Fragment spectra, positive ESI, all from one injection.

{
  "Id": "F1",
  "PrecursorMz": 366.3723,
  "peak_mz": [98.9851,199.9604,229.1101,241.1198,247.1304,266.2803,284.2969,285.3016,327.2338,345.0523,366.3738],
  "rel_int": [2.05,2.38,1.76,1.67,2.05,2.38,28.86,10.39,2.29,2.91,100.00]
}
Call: Best ion formula, uncertain: C24H48NO+. A better scan would help confirm this. It comes off at 8.6 min.

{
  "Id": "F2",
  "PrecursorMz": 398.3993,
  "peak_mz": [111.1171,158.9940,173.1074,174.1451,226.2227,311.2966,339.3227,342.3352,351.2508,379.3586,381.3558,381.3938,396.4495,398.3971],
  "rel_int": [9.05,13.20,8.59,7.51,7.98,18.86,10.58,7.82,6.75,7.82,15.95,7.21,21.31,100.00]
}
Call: Best ion formula, uncertain: C25H52NO2+. It comes off at 8.8 min.

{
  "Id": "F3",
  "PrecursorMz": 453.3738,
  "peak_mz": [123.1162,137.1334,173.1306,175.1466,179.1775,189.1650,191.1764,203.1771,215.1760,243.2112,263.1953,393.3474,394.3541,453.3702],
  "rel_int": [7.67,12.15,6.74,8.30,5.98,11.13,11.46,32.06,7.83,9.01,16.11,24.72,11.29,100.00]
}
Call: Ion formula C31H49O2+; adduct and structure open. A better scan would help confirm this. It comes off at 8.8 min.

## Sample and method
Source: Homo sapiens
Instrument: maXis
Study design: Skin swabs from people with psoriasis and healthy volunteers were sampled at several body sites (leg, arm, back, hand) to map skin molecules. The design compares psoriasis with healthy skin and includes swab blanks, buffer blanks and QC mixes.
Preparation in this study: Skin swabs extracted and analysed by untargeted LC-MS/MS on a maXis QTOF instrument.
Clinical group: psoriasis
Material: skin swab
Study: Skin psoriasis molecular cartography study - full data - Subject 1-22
